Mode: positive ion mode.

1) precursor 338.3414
strong (>30%): 338.3416 [C22H44NO+ precursor] 321.3153 [C22H41O+ (loss of NH3)] 303.3036 [C22H39+ (loss of H2O + NH3)] 135.1168 [C10H15+] 111.1169 [C8H15+] 97.1013 [C7H13+] 95.0856 [C7H11+] 83.0857 [C6H11+] 81.0701 [C6H9+] 71.0859 [C5H11+] 69.0703 [C5H9+] 57.0704 [C4H9+]
medium (5-30%): 163.1485 [C12H19+ (loss of C10H25NO)] 149.1325 [C11H17+ (loss of C11H27NO)] 128.1071 [C7H14NO+] 125.0962 123.1168 [C9H15+] 121.1012 114.0914 [C6H12NO+] 111.0806 [C7H11O+] 109.1014 [C8H13+] 107.0857 [C8H11+] 100.0759 [C5H10NO+] 97.0648 [C6H9O+] 93.0700 [C7H9+] 85.1013 [C6H13+] 67.0546 [C5H7+] 55.0548 [C4H7+]
Call: Likely formula C22H43NO ([M+H]+, ion C22H44NO+). Likely class: Fatty Acyls. Observed at 6.2 min.

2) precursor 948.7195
strong (>30%): 133.0860 89.0598 [C4H9O2+]
medium (5-30%): 447.3468 [C28H47O4+] 177.1123 [C8H17O4+] 117.0911 [C6H13O2+] 97.1013 [C7H13+] 87.0442 [C4H7O2+] 85.1014 [C6H13+] 73.0651 [C4H9O+] 71.0859 [C5H11+] 57.0704 [C4H9+]
weak (<5%): 131.0705 111.1170 83.0858 [C6H11+] 69.0703
Call: Likely formula C48H98O16 ([M+NH4]+, ion C48H102NO16+). Observed at 6.2 min.
Candidates for C48H98O16 [M+NH4]+, with the chance of each: CCCCCCCCCCCCCCCCCCOCCOCCOCCOCCOCCOCCOCCOCCOCCOCCOCCOCCOCCOCCOCCO: 48% | other: 52%

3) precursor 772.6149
strong (>30%): 133.0860 89.0598 [C4H9O2+]
medium (5-30%): 177.1123 [C8H17O4+] 117.0911 [C6H13O2+] 97.1013 [C7H13+] 87.0442 [C4H7O2+] 85.1014 [C6H13+] 83.0857 [C6H11+] 73.0651 [C4H9O+] 71.0859 [C5H11+] 57.0704 [C4H9+]
weak (<5%): 447.3474 111.1169 [C8H15+] 69.0702 [C5H9+]
Call: [M+NH4]+ of C40H82O12; a weak lead is CCCCCCCCCCCCCCCCCCOCCOCCOCCOCCOCCOCCOCCOCCOCCOCCOCCO or something close to it. Likely class: Organooxygen compounds. Observed at 6.2 min.
Candidates for C40H82O12 [M+NH4]+, with the chance of each: CCCCCCCCCCCCCCCCCCOCCOCCOCCOCCOCCOCCOCCOCCOCCOCCOCCO: 59% | other: 41%

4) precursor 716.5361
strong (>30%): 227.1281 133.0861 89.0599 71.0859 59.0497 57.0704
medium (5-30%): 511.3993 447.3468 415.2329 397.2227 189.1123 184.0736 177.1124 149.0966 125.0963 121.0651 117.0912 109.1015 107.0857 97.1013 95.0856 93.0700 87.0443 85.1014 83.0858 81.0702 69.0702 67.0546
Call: Low-mass fragments fit 149.0966 C10H13O+, 121.0651 C8H9O+, 109.1015 C8H13+, 107.0857 C8H11+, 97.1013 C7H13+, 95.0856 C7H11+, 93.0700 C7H9+, 89.0599 C4H9O2+, 87.0443 C4H7O2+, 85.1014 C6H13+, 83.0858 C6H11+, 81.0702 C6H9+, 71.0859 C5H11+, 69.0702 C5H9+, 67.0546 C5H7+, 59.0497 C3H7O+, 57.0704 C4H9+. Possible markers: 89.0599 (polyethylene glycol unit). No confident formula. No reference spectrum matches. Observed at 6.2 min.

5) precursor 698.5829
strong (>30%): 103.0754 [C5H11O2+] 89.0598 85.1013 [C6H13+] 71.0859 [C5H11+] 59.0496 [C3H7O+] 57.0704 [C4H9+]
medium (5-30%): 447.3477 311.2939 [C20H39O2+] 285.2786 [C18H37O2+] 241.2520 [C16H33O+] 149.0965 [C10H13O+] 147.1013 [C7H15O3+] 133.0860 125.0963 117.0911 [C6H13O2+] 109.0648 [C7H9O+] 107.0858 [C8H11+] 101.0596 [C5H9O2+] 99.1167 [C7H15+] 99.0441 [C5H7O2+] 97.1012 [C7H13+] 95.0856 [C7H11+] 93.0700 [C7H9+] 87.0806 [C5H11O+] 87.0442 [C4H7O2+] 83.0856 [C6H11+] 81.0702 [C6H9+] 69.0703 [C5H9+]
Call: Ion formula probably C37H80NO10+. Observed at 6.2 min.
Candidates for C37H76O10 [M+NH4]+, with the chance of each: CCCCCCCCCCCCCOCC(C)OCC(C)OCC(C)OCC(C)OCC(C)OCC(C)OCCOCCOCCO: 20% | CCCCCCCCCCCCCCCOCC(C)OCC(C)OCC(C)OCC(C)OCCOCCOCCOCCOCCO: 5% | CCCCCCCCCCCCCCOCC(C)OCC(C)OCC(C)OCC(C)OCC(C)OCCOCCOCCOCCO: 4% | other: 71%

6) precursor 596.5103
strong (>30%): 89.0599 85.1014 [C6H13+] 71.0859 [C5H11+] 59.0497 [C3H7O+] 57.0704 [C4H9+]
medium (5-30%): 447.3477 299.2939 [C19H39O2+] 241.2530 [C16H33O+] 195.1019 [C11H15O3+] 183.2110 [C13H27+] 183.1016 [C10H15O3+] 167.1071 [C10H15O2+] 165.0912 [C10H13O2+] 153.0912 [C9H13O2+] 151.1121 [C10H15O+] 147.1017 [C7H15O3+] 143.1069 [C8H15O2+] 133.1011 133.0862 117.0912 [C6H13O2+] 113.1325 [C8H17+] 103.0755 [C5H11O2+] 99.1169 [C7H15+] 97.1014 [C7H13+] 95.0856 [C7H11+] 83.0858 [C6H11+] 81.0702 [C6H9+] 69.0703 [C5H9+]
Call: [M+NH4]+ of C32H66O8; a weak lead is CCCCCCCCCCCCCOCC(C)OCC(C)OCC(C)OCC(C)OCC(C)OCCOCCO or something close to it. Observed at 6.2 min.
Candidates for C32H66O8 [M+NH4]+, with the chance of each: CCCCCCCCCCCCCOCC(C)OCC(C)OCC(C)OCC(C)OCC(C)OCCOCCO: 24% | CCCCCCCCCCCCCCOCC(C)OCC(C)OCC(C)OCC(C)OCCOCCOCCO: 3% | other: 73%

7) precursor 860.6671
strong (>30%): 133.0860 89.0598 [C4H9O2+]
medium (5-30%): 177.1123 [C8H17O4+] 117.0911 [C6H13O2+] 97.1013 [C7H13+] 87.0442 [C4H7O2+] 85.1014 [C6H13+] 83.0857 [C6H11+] 73.0651 [C4H9O+] 71.0859 [C5H11+] 57.0704 [C4H9+]
weak (<5%): 447.3473 [C28H47O4+] 131.0705 111.1169 [C8H15+] 69.0703 [C5H9+]
Call: Likely formula C44H90O14 ([M+NH4]+, ion C44H94NO14+). Observed at 6.2 min.
Candidates for C44H90O14 [M+NH4]+, with the chance of each: CCCCCCCCCCCCCCCCCCOCCOCCOCCOCCOCCOCCOCCOCCOCCOCCOCCOCCOCCO: 51% | other: 49%

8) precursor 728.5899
strong (>30%): 133.0860 89.0598
medium (5-30%): 177.1123 117.0911 [C6H13O2+] 97.1013 [C7H13+] 87.0442 [C4H7O2+] 85.1014 [C6H13+] 83.0857 [C6H11+] 73.0651 [C4H9O+] 71.0859 [C5H11+] 57.0704 [C4H9+]
weak (<5%): 447.3472 111.1170 [C8H15+] 69.0703
Call: [M+NH4]+ of C38H78O11; a weak lead is CCCCCCCCCCCCCCCCCCOCCOCCOCCOCCOCCOCCOCCOCCOCCOCCO or something close to it. Likely class: Organooxygen compounds. Observed at 6.2 min.
Candidates for C38H78O11 [M+NH4]+, with the chance of each: CCCCCCCCCCCCCCCCCCOCCOCCOCCOCCOCCOCCOCCOCCOCCOCCO: 69% | other: 31%

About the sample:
Organism or sample type: Homo sapiens
Instrument: Q Exactive
Preparation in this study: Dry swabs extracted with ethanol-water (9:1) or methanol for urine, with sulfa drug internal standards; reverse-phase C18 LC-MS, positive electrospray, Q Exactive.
This injection: method: C18 positive ESI, Q Exactive; clinical group: healthy; extract: ethanol-water (9:1); material: oral cavity
Project: Amerindians UrbanizationGradient
